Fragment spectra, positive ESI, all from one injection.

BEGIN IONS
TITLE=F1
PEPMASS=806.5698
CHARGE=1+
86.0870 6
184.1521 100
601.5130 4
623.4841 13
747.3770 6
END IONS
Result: Tentative composition C46H81NO8P+. Much of the strong signal is not assigned to this ion. Retention time: 2851 s.

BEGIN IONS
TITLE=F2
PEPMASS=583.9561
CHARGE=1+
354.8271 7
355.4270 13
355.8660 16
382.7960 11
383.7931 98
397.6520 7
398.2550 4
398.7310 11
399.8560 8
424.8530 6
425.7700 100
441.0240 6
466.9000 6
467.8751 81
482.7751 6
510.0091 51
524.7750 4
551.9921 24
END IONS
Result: Reads as inorganic or metal-containing ion. Confidence 0.65. Retention time: 2839 s.

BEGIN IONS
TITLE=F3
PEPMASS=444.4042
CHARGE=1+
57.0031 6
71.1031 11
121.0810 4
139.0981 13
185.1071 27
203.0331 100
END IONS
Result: The ion is C26H54NO4+. A better scan would help confirm this. Retention time: 2852 s.

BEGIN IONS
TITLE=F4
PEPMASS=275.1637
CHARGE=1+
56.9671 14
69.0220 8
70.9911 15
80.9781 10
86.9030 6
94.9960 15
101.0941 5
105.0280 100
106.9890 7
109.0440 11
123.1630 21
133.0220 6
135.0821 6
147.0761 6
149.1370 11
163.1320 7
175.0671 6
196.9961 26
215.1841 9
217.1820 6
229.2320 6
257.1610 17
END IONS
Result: Unassigned. Retention time: 2853 s.

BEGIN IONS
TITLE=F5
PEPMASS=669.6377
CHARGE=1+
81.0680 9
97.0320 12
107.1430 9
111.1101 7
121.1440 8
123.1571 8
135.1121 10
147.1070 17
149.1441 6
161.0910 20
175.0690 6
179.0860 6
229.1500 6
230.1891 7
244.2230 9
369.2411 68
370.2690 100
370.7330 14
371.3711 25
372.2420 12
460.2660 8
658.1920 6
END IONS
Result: No confident match or formula. Retention time: 2845 s.

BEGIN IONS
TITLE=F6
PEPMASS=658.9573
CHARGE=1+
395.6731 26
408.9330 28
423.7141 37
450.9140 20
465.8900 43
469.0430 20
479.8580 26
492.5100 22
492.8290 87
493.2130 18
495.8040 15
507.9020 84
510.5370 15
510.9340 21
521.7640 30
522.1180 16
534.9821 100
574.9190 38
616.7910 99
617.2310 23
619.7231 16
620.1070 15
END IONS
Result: Reads as inorganic or metal-containing ion. Confidence 0.65. Retention time: 2840 s.

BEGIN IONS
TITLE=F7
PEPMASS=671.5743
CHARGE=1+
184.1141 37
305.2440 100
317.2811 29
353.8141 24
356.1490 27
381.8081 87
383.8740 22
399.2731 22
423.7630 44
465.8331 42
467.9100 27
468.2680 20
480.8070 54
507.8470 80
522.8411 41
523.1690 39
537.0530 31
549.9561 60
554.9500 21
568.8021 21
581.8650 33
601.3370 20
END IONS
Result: The ion is C45H76NaO2+. Another ion of the same compound would help confirm this. Much of the strong signal is not assigned to this ion. Retention time: 2854 s.

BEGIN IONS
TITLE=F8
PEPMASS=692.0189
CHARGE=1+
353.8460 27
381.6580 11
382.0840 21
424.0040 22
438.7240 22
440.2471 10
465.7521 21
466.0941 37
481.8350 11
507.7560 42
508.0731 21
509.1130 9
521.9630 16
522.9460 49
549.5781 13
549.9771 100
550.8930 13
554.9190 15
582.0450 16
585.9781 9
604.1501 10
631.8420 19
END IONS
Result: Reads as inorganic or metal-containing ion. Confidence 0.65. Retention time: 2844 s.

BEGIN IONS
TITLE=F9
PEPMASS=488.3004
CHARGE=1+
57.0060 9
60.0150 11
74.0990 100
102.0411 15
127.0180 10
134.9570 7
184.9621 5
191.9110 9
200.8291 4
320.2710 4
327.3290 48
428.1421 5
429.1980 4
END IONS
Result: Tentative composition C28H42NO6+. Much of the strong signal is not assigned to this ion. Retention time: 2856 s.

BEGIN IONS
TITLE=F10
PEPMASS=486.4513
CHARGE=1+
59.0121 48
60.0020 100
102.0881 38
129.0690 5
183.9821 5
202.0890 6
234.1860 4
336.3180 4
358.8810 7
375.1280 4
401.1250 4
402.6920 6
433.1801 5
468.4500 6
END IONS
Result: Tentative composition C29H60NO4+. Retention time: 2840 s.

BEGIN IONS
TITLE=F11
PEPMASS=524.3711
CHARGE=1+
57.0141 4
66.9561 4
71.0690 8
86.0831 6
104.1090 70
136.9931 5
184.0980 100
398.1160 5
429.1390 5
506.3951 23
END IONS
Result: Tentative composition C26H55NO7P+. Retention time: 2839 s.

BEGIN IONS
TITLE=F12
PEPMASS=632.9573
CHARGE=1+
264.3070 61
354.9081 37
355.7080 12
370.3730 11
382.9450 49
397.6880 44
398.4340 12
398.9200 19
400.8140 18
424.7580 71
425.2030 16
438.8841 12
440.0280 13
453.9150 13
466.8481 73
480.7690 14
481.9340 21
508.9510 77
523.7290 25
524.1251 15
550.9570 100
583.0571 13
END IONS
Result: Reads as inorganic or metal-containing ion. Confidence 0.65. Retention time: 2852 s.

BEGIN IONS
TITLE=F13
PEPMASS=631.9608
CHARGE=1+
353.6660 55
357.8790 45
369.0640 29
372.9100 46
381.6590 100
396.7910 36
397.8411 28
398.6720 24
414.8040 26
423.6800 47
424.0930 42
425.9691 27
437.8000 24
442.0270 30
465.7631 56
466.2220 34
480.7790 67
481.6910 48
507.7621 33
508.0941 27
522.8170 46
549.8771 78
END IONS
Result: Reads as inorganic or metal-containing ion. Confidence 0.65. Retention time: 2841 s.

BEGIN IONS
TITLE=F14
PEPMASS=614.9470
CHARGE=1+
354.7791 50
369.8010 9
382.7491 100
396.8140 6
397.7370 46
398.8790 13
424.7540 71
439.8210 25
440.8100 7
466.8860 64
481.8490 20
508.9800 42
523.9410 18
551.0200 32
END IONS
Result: Reads as inorganic or metal-containing ion. Confidence 0.65. Retention time: 2842 s.

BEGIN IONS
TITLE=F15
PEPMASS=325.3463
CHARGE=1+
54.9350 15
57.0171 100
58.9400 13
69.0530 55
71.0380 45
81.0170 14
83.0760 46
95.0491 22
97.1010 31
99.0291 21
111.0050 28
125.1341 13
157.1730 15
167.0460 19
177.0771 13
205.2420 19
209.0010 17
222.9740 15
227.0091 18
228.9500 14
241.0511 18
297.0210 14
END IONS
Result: No confident match or formula. Retention time: 2840 s.

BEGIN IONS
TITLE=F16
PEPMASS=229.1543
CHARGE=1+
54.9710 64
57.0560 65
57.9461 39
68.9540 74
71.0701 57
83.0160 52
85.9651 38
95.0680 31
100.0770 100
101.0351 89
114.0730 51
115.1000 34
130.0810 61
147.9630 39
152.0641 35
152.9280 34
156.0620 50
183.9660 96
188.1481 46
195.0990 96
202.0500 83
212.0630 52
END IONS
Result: Tentative composition C11H21N2O3+. A better scan would help confirm this. Much of the strong signal is not assigned to this ion. Retention time: 2845 s.

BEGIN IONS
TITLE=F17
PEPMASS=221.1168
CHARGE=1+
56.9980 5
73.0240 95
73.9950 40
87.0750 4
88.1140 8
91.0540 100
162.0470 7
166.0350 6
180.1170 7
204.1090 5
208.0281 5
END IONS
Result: Tentative composition C13H17O3+. Much of the strong signal is not assigned to this ion. Retention time: 2853 s.

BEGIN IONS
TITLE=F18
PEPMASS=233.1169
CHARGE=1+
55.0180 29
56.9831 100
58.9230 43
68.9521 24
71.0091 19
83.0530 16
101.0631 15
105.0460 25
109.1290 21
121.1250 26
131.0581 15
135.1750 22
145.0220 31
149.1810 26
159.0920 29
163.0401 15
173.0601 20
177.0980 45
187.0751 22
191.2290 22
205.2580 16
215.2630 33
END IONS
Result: Precursor loses C2H6O to 187.0751. Retention time: 2855 s.

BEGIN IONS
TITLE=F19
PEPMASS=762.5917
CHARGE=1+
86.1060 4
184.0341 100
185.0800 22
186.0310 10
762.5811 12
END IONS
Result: Tentative composition C42H83NO8P+. The selected precursor is its M+2 isotope peak. Retention time: 2839 s.

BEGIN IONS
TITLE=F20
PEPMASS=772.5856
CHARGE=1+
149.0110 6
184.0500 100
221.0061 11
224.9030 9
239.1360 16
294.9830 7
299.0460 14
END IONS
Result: Tentative composition C43H83NO8P+. Retention time: 2842 s.

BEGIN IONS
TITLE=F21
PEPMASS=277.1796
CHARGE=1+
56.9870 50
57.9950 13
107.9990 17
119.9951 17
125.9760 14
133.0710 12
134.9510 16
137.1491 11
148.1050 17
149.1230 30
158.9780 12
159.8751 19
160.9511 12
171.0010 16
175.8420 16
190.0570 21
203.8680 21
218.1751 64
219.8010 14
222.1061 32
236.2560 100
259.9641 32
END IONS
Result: Tentative composition C17H25O3+. A better scan would help confirm this. Much of the strong signal is not assigned to this ion. Retention time: 2847 s.

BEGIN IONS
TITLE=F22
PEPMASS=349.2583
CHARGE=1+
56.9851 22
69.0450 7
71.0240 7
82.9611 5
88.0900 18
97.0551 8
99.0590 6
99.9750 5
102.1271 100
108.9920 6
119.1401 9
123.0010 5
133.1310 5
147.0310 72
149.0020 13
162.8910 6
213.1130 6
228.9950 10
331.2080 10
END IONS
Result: No confident match or formula. Retention time: 2849 s.

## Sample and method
Source: Homo sapiens
Mass spectrometer: Orbitrap Eclipse
Material: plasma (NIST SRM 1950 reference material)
Method: MS/MS in quadrupole linear ion trap
Project: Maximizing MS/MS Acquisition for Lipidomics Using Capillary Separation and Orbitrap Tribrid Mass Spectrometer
